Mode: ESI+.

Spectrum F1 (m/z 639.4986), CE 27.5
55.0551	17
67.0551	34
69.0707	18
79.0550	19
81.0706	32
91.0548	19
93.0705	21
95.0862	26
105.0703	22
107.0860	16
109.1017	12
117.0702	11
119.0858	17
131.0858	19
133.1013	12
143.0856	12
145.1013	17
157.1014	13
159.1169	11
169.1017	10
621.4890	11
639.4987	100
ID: Best ion formula, uncertain: C41H67O5+. Confidence 0.55.
Peak formulas, by exact mass: 639.4987: C41H67O5+ (precursor); 621.4890: C41H65O4+ (loss of H2O); 169.1017: C13H13+; 159.1169: C12H15+; 157.1014: C12H13+; 145.1013: C11H13+; 143.0856: C11H11+; 133.1013: C10H13+; 131.0858: C10H11+; 119.0858: C9H11+; 117.0702: C9H9+; 109.1017: C8H13+; 107.0860: C8H11+; 105.0703: C8H9+; 95.0862: C7H11+; 93.0705: C7H9+; 91.0548: C7H7+; 81.0706: C6H9+; 79.0550: C6H7+; 69.0707: C5H9+; 67.0551: C5H7+; 55.0551: C4H7+

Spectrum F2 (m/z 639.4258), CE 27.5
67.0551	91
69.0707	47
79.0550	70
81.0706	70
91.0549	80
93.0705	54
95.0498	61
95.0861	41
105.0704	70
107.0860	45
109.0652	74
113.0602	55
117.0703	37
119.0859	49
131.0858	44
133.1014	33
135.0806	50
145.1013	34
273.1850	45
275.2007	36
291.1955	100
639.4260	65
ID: By mass alone: 145.1013 C11H13+, 135.0806 C9H11O+, 133.1014 C10H13+, 131.0858 C10H11+, 119.0859 C9H11+, 117.0703 C9H9+, 113.0602 C6H9O2+, 109.0652 C7H9O+, 107.0860 C8H11+, 105.0704 C8H9+, 95.0861 C7H11+, 95.0498 C6H7O+, 93.0705 C7H9+, 91.0549 C7H7+. No confident formula. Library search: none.

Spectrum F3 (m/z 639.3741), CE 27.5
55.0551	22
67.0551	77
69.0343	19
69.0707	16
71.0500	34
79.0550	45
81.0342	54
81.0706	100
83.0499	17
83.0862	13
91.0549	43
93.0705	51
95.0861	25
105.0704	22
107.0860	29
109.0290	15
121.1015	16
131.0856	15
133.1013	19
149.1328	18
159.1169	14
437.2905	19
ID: By mass alone: 159.1169 C12H15+, 149.1328 C11H17+, 133.1013 C10H13+, 131.0856 C10H11+, 121.1015 C9H13+, 109.0290 C6H5O2+, 107.0860 C8H11+, 105.0704 C8H9+, 95.0861 C7H11+, 93.0705 C7H9+, 91.0549 C7H7+, 83.0862 C6H11+. No confident formula. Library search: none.

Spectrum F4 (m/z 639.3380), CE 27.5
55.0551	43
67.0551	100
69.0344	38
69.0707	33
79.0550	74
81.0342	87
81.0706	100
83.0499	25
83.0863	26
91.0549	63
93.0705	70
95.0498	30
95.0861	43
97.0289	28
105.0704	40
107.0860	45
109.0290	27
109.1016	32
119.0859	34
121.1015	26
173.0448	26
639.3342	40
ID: By mass alone: 173.0448 C7H9O5+, 121.1015 C9H13+, 119.0859 C9H11+, 109.1016 C8H13+, 109.0290 C6H5O2+, 107.0860 C8H11+, 105.0704 C8H9+, 97.0289 C5H5O2+, 95.0861 C7H11+, 95.0498 C6H7O+, 93.0705 C7H9+. No confident formula. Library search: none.

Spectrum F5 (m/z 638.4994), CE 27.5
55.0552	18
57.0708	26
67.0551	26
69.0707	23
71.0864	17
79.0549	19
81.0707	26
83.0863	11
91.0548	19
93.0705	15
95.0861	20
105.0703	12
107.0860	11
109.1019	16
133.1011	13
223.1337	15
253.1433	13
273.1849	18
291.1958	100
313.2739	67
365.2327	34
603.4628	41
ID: Best ion formula, uncertain: C37H68NO7+.
Peak formulas, by exact mass: 603.4628: C37H63O6+ (loss of H2O + NH3); 365.2327: C21H33O5+; 313.2739: C19H37O3+; 291.1958: C18H27O3+; 273.1849: C18H25O2+; 253.1433: C14H21O4+; 223.1337: C13H19O3+; 133.1011: C10H13+; 109.1019: C8H13+; 107.0860: C8H11+; 105.0703: C8H9+; 95.0861: C7H11+; 93.0705: C7H9+; 91.0548: C7H7+; 83.0863: C6H11+; 81.0707: C6H9+; 79.0549: C6H7+; 71.0864: C5H11+; 69.0707: C5H9+; 67.0551: C5H7+; 57.0708: C4H9+; 55.0552: C4H7+

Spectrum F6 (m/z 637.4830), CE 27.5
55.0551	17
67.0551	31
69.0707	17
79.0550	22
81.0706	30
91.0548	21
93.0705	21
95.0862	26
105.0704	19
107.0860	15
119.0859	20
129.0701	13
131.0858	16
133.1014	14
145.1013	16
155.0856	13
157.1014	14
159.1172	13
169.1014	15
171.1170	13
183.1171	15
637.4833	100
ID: Best ion formula, uncertain: C41H65O5+.
Peak formulas, by exact mass: 637.4833: C41H65O5+ (precursor); 183.1171: C14H15+; 171.1170: C13H15+; 169.1014: C13H13+; 159.1172: C12H15+; 157.1014: C12H13+; 155.0856: C12H11+; 145.1013: C11H13+; 133.1014: C10H13+; 131.0858: C10H11+; 129.0701: C10H9+; 119.0859: C9H11+; 107.0860: C8H11+; 105.0704: C8H9+; 95.0862: C7H11+; 93.0705: C7H9+; 91.0548: C7H7+; 81.0706: C6H9+; 79.0550: C6H7+; 69.0707: C5H9+; 67.0551: C5H7+; 55.0551: C4H7+

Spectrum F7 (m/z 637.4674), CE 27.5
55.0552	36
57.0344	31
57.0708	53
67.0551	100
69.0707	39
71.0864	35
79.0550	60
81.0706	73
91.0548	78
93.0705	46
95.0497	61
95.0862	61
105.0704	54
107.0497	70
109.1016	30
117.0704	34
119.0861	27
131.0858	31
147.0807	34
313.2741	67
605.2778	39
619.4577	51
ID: Mass differences fit H2O to 619.4577. By mass alone: 131.0858 C10H11+, 119.0861 C9H11+, 117.0704 C9H9+, 109.1016 C8H13+, 107.0497 C7H7O+, 105.0704 C8H9+, 95.0862 C7H11+, 95.0497 C6H7O+, 93.0705 C7H9+, 91.0548 C7H7+. No confident formula. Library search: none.

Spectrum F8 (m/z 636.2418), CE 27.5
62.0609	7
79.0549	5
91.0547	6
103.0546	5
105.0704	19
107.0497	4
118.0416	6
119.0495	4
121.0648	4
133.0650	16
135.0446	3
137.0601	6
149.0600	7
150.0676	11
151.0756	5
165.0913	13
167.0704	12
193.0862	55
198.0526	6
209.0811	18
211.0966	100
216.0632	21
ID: By mass alone: 165.0913 C10H13O2+, 151.0756 C9H11O2+, 137.0601 C8H9O2+, 105.0704 C8H9+, 91.0547 C7H7+. Tentative formulas, best first: C27H43NO14P+ (96% of fragment height). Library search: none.

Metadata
Species named by the depositors: Saraca dives
MS platform: Q Exactive
Dataset: Reference metabolome of Saraca dives, several tissues, redundant spectra removed
